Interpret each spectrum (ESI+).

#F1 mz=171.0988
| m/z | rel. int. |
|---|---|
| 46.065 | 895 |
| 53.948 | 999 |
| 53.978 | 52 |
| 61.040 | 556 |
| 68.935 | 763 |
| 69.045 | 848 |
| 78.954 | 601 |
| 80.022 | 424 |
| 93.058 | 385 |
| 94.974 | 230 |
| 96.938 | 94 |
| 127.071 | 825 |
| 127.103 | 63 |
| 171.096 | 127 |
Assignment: Fragments with one fitting formula: 46.065 C2H8N+.

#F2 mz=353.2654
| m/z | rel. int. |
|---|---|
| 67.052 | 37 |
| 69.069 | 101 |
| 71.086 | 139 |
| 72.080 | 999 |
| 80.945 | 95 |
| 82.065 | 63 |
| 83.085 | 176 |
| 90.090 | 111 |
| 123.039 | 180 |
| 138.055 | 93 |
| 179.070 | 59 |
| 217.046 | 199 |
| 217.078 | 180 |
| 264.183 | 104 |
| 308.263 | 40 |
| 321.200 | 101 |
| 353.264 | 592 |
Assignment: Fragments with one fitting formula: 90.090 C4H12NO+, 83.085 C6H11+, 82.065 C5H8N+, 72.080 C4H10N+, 71.086 C5H11+, 69.069 C5H9+.

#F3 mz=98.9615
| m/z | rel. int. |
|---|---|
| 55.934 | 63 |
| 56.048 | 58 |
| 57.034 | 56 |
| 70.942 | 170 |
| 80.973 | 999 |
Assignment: No annotation.

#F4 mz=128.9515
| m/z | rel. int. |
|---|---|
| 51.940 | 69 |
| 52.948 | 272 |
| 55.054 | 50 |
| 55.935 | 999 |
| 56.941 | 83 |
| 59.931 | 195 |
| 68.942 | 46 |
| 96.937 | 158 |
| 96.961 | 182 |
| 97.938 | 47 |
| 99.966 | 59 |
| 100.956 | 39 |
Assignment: Likely inorganic or metal-containing ion.

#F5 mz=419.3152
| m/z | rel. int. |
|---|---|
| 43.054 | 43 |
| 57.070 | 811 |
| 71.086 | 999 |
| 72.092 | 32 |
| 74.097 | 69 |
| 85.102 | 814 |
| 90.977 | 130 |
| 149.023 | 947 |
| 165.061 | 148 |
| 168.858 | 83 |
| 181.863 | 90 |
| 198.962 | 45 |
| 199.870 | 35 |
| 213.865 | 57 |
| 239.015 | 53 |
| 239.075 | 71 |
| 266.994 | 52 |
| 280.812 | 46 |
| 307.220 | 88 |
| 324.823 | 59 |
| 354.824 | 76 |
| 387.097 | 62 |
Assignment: Ion formula probably C26H43O4+. The call may need more than this one scan.
Peak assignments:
  43.054 C3H7+
  57.070 C4H9+
  71.086 C5H11+
  85.102 C6H13+
  149.023 C8H5O3+

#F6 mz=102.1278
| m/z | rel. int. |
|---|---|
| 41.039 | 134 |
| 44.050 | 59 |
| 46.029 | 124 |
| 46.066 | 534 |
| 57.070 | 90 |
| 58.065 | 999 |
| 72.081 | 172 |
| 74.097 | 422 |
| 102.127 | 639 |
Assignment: Likely Triethylamine, CCN(CC)CC (C6H15N, [M+H]+).
Possible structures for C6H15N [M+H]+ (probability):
  Triethylamine, CCN(CC)CC 0.80
  something else 0.20
Peak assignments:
  41.039 C3H5+ (loss of C3H11N)
  44.050 C2H6N+ (loss of C4H10)
  46.066 C2H8N+ (loss of C4H8)
  57.070 C4H9+ (loss of C2H7N)
  58.065 C3H8N+ (loss of C3H8)
  72.081 C4H10N+ (loss of C2H6)
  74.097 C4H12N+ (loss of C2H4)
  102.127 C6H16N+ (precursor)

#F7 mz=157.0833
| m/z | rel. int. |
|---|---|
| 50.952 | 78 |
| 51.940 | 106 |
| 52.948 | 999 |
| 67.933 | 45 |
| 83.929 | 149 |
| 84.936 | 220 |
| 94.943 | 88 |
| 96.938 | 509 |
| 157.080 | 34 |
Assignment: Likely inorganic or metal-containing ion.

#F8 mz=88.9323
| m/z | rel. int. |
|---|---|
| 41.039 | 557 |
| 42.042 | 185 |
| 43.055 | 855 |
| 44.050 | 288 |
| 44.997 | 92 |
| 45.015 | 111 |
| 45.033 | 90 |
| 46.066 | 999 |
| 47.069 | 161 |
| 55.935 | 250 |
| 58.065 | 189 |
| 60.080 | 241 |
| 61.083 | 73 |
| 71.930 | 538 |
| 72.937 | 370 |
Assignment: Probably not a sample metabolite as such: iron adduct ion, FeHO2+.

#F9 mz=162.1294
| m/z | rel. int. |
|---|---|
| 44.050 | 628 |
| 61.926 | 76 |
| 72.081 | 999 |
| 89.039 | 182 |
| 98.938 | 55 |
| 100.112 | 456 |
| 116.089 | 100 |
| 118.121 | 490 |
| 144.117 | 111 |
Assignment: Fragments with one fitting formula: 89.039 C7H5+, 72.081 C4H10N+, 44.050 C2H6N+.

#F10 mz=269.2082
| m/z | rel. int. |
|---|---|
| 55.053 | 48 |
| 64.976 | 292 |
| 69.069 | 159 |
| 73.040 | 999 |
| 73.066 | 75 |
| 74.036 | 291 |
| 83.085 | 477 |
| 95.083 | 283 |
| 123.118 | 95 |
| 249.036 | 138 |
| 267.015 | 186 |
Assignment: No confident match or formula.

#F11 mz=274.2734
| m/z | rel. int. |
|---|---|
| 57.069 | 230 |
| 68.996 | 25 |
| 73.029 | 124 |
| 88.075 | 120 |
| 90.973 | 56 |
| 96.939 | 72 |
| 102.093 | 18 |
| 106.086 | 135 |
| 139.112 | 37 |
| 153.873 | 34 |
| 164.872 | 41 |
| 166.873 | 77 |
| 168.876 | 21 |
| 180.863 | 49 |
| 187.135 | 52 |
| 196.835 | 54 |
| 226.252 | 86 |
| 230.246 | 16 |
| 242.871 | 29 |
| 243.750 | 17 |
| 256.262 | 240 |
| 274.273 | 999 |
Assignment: Tentatively Lauryldiethanolamine, CCCCCCCCCCCCN(CCO)CCO or a related isomer (C16H35NO2, [M+H]+).
Possible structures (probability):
  Lauryldiethanolamine, CCCCCCCCCCCCN(CCO)CCO as [M+H]+ 0.39
  Palmitic acid, CCCCCCCCCCCCCCCC(=O)O as [M+NH4]+ 0.06
  something else 0.55
Peak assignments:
  57.069 C4H9+
  88.075 C4H10NO+
  106.086 C4H12NO2+
  139.112 C9H15O+
  226.252 C15H32N+ (loss of CH4O2)
  230.246 C14H32NO+ (loss of C2H4O)
  256.262 C16H34NO+ (loss of H2O)
  274.273 C16H36NO2+ (precursor)

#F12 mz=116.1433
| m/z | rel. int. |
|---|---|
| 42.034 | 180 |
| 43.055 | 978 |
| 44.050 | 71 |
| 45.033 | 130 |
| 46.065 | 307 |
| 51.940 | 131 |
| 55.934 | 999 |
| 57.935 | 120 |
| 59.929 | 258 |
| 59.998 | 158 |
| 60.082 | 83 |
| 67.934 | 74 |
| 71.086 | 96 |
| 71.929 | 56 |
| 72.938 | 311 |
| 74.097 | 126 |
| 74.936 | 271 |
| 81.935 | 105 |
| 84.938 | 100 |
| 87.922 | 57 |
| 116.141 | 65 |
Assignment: C7H18N+; most likely C7H17N as [M+H]+. No structure assigned. Much of the strong signal is not assigned to this ion.

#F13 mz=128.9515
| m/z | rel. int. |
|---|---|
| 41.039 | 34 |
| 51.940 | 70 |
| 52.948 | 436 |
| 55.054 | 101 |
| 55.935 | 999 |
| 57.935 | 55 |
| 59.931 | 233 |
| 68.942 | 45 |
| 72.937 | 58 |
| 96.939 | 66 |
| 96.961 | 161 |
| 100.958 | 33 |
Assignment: Likely inorganic or metal-containing ion.

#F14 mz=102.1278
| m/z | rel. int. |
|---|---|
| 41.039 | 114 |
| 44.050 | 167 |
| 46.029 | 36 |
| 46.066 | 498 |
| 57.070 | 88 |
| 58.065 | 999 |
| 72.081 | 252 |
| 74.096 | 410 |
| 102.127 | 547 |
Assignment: Likely Triethylamine, CCN(CC)CC (C6H15N, [M+H]+). Class: Organonitrogen compounds.
Possible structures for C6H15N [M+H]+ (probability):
  Triethylamine, CCN(CC)CC 0.80
  something else 0.20
Peak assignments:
  41.039 C3H5+ (loss of C3H11N)
  46.066 C2H8N+ (loss of C4H8)
  57.070 C4H9+ (loss of C2H7N)
  58.065 C3H8N+ (loss of C3H8)
  72.081 C4H10N+ (loss of C2H6)
  74.096 C4H12N+ (loss of C2H4)
  102.127 C6H16N+ (precursor)

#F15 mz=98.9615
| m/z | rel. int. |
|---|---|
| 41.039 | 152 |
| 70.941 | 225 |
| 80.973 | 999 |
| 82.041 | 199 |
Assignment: Likely inorganic or metal-containing ion.

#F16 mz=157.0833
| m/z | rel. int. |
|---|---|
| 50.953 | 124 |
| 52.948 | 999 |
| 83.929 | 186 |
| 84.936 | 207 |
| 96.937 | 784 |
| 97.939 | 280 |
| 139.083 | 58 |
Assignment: Likely inorganic or metal-containing ion.

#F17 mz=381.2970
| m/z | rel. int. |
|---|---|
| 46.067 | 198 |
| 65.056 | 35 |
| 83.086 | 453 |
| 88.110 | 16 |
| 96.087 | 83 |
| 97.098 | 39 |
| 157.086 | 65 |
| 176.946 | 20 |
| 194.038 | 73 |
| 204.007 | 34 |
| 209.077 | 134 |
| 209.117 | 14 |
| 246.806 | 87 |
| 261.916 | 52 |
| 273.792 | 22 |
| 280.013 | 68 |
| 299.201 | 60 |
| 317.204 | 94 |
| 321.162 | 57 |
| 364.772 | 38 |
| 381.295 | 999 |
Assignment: Fragments with one fitting formula: 157.086 C8H13O3+, 83.086 C6H11+.

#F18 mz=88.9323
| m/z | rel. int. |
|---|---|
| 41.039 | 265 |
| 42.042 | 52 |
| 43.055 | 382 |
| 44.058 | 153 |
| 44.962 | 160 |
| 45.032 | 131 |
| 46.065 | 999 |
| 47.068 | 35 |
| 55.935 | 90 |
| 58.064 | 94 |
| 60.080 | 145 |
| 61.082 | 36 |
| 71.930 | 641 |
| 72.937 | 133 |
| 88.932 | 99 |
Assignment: Probably not a sample metabolite as such: iron adduct ion, FeHO2+.

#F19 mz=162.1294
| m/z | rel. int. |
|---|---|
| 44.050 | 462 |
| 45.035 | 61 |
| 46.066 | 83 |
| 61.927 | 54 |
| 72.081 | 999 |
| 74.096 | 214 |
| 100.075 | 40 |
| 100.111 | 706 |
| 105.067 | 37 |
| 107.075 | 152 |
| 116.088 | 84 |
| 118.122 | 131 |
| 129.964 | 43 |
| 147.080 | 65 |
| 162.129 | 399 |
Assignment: Fragments with one fitting formula: 74.096 C4H12N+, 44.050 C2H6N+.

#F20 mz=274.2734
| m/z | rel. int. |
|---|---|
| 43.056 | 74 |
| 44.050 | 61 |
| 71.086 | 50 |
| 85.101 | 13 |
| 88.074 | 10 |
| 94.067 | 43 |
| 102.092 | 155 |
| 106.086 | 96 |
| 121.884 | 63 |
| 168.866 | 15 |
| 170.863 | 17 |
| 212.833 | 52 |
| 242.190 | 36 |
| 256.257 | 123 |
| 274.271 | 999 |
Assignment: Fragments with one fitting formula: 106.086 C4H12NO2+, 102.092 C5H12NO+, 85.101 C6H13+, 71.086 C5H11+, 44.050 C2H6N+.

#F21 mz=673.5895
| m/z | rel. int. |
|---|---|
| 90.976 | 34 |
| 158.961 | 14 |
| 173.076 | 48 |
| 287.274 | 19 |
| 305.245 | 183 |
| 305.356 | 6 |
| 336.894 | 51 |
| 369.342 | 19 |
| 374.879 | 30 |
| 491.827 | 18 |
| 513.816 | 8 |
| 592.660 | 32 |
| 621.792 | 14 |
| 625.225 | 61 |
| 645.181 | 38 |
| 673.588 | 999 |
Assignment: Ion formula probably C47H77O2+.

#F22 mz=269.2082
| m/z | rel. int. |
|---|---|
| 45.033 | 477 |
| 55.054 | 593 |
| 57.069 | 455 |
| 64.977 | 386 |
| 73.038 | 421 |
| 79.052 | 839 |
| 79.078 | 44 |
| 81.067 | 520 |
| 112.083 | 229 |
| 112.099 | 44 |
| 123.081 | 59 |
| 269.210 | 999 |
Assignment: Fragments with one fitting formula: 57.069 C4H9+, 55.054 C4H7+, 45.033 C2H5O+.

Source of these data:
Source: Homo sapiens
Mass spectrometer: 6545 Q-TOF LC/MS
Project: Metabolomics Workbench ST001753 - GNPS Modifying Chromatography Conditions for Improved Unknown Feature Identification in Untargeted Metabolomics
